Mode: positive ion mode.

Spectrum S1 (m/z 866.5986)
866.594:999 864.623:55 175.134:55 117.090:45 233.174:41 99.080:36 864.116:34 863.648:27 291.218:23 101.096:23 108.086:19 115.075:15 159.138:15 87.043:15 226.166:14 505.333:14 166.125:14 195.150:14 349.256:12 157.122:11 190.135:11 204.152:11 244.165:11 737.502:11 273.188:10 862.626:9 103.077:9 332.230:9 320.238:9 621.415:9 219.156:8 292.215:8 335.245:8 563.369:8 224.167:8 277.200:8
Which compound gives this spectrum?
Low-mass fragments fit 159.138 C9H19O2+, 157.122 C9H17O2+, 115.075 C6H11O2+, 101.096 C6H13O+, 87.043 C4H7O2+. Eluted at 8.5 min.

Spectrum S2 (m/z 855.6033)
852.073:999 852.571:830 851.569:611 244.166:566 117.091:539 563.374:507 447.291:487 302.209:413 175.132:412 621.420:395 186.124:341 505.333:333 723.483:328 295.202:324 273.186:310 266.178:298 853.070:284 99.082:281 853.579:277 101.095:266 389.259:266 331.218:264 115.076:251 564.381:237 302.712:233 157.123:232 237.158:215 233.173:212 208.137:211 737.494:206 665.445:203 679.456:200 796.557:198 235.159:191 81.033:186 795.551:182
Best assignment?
Low-mass fragments fit 157.123 C9H17O2+, 115.076 C6H11O2+. Eluted at 8.5 min.

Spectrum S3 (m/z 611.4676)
423.363:999[C30H47O+] 424.367:271 425.373:78 609.390:77 609.732:47 117.091:40 175.132:34 285.224:33 233.183:29 108.087:27 405.351:25 409.263:24 133.102:22 417.283:22 447.296:22 133.091:22 173.134:21 166.133:20 177.158:20
What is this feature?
Tentative composition C39H63O5+. A better scan would help confirm this. (p = 0.82). Eluted at 8.5 min.

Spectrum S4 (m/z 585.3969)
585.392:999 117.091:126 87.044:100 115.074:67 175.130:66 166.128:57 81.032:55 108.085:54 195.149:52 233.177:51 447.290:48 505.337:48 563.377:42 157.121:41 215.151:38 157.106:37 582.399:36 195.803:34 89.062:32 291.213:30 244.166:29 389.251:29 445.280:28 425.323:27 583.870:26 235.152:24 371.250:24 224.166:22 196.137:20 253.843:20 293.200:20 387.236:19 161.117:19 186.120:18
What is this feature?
Low-mass fragments fit 161.117 C8H17O3+, 117.091 C6H13O2+, 87.044 C4H7O2+. Eluted at 8.6 min.

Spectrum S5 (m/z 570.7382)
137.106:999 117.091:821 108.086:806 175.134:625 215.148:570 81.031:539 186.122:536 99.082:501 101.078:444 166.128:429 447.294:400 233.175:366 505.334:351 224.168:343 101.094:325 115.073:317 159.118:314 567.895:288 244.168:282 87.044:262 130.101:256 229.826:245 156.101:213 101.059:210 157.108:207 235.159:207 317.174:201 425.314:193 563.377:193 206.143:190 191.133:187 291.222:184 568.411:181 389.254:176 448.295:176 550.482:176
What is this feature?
Low-mass fragments fit 157.108 C6H13N4O+, 137.106 C8H13N2+, 117.091 C6H13O2+, 87.044 C4H7O2+. Eluted at 8.6 min.

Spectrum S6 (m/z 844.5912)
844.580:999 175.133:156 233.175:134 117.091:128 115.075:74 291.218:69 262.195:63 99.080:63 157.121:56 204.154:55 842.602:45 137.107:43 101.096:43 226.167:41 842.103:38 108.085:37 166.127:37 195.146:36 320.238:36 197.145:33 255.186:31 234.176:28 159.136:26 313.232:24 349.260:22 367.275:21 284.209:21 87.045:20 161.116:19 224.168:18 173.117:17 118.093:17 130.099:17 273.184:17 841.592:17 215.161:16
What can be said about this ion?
Low-mass fragments fit 173.117 C9H17O3+, 137.107 C8H13N2+, 117.091 C6H13O2+, 99.080 C6H11O+. Eluted at 8.6 min.

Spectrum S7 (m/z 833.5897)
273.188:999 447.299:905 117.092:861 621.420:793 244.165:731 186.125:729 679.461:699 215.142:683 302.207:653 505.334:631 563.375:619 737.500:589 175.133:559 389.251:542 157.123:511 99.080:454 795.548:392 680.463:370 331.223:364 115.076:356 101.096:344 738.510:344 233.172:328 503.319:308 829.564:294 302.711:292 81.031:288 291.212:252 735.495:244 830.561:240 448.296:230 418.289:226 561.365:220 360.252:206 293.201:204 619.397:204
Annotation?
Low-mass fragments fit 157.123 C9H17O2+, 115.076 C6H11O2+, 101.096 C6H13O+. Eluted at 8.6 min.

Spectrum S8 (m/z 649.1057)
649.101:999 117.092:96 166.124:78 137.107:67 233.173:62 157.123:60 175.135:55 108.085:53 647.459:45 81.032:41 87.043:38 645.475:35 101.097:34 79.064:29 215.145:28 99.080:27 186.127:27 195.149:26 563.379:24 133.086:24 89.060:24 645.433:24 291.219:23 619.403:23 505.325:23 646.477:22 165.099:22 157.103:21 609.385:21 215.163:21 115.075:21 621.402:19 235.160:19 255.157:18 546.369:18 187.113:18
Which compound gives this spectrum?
Low-mass fragments fit 137.107 C8H13N2+, 133.086 C6H13O3+, 115.075 C6H11O2+, 89.060 C4H9O2+, 87.043 C4H7O2+. Often a marker: 133.086 (polyethylene glycol unit), 89.060 (polyethylene glycol unit); isomers are possible. Eluted at 8.6 min.

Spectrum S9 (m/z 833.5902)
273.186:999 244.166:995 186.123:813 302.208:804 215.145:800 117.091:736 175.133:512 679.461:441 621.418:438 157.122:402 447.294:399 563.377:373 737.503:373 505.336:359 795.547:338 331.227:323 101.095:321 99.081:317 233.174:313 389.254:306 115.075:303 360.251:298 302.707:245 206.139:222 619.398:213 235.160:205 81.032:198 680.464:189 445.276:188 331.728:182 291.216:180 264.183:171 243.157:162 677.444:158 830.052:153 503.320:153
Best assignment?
Low-mass fragments fit 117.091 C6H13O2+, 99.081 C6H11O+. Eluted at 8.6 min.

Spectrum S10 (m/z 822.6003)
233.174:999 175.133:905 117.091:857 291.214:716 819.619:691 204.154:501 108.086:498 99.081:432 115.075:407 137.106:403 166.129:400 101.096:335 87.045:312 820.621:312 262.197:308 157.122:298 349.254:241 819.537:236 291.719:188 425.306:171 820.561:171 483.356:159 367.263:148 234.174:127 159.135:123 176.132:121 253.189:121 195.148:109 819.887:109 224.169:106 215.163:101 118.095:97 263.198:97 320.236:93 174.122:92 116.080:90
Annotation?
Tentative composition C47H85NO8P+. A better scan would help confirm this. Eluted at 8.6 min.

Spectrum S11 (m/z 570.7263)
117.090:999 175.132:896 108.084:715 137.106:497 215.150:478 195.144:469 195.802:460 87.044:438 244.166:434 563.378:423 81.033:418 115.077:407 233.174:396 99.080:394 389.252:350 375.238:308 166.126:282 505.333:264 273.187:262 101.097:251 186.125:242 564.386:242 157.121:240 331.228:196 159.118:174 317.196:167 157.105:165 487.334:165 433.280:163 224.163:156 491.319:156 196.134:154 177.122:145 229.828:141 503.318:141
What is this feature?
Low-mass fragments fit 137.106 C8H13N2+, 87.044 C4H7O2+. Eluted at 8.6 min.

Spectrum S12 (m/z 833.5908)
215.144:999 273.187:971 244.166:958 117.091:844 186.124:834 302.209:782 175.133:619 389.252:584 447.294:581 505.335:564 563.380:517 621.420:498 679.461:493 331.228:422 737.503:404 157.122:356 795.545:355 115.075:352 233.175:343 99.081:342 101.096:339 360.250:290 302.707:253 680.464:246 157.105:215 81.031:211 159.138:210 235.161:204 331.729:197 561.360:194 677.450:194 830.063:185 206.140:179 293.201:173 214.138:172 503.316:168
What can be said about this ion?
Low-mass fragments fit 159.138 C9H19O2+, 117.091 C6H13O2+, 101.096 C6H13O+. Eluted at 8.6 min.

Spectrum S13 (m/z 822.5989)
117.091:999[C6H13O2+] 233.174:962[C12H25O4+] 175.132:802[C9H19O3+] 262.199:568 819.613:485 108.086:483 204.154:480 291.217:461[C15H31O5+] 115.076:421[C6H11O2+] 166.127:340 99.081:339[C6H11O+] 157.122:318[C9H17O2+] 87.045:316 349.259:274 137.107:252 101.096:233[C6H13O+] 820.628:207 819.867:192 320.238:165[C23H30N+] 599.432:165 425.310:163 541.398:149[C31H58O5P+] 820.202:144 234.182:143 367.266:136 820.581:132 159.136:130 378.279:120[C26H36NO+] 407.304:120 195.151:118 224.168:116 465.336:105[C27H48NO3P+•] 291.724:97 523.376:93[C27H56O7P+] 483.355:90 146.112:84
Which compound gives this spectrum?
Tentative composition C47H85NO8P+. Eluted at 8.6 min.

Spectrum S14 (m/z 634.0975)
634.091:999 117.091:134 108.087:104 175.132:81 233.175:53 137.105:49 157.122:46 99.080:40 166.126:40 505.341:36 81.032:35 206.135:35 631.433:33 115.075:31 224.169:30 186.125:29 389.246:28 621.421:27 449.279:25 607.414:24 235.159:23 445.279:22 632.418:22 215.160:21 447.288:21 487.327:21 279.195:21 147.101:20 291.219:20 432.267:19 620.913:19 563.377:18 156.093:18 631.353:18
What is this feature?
Low-mass fragments fit 117.091 C6H13O2+, 115.075 C6H11O2+, 99.080 C6H11O+. Eluted at 8.6 min.

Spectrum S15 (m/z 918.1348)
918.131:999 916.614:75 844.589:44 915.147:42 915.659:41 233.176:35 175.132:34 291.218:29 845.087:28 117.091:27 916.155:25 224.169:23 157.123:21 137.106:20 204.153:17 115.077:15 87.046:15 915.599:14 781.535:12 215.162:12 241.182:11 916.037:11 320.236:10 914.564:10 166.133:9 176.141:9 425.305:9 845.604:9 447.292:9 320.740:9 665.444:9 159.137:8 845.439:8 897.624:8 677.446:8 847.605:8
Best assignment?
Low-mass fragments fit 166.133 C9H16N3+, 157.123 C9H17O2+, 117.091 C6H13O2+. Eluted at 8.6 min.

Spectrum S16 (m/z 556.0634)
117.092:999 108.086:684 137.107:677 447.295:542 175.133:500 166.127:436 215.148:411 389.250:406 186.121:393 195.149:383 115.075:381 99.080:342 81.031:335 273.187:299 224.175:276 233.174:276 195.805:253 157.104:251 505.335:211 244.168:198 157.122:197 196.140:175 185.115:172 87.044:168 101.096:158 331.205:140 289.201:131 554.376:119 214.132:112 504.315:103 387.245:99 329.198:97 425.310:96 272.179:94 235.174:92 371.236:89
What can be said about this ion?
Low-mass fragments fit 157.122 C9H17O2+, 137.107 C8H13N2+, 115.075 C6H11O2+, 101.096 C6H13O+, 87.044 C4H7O2+. Eluted at 8.7 min.
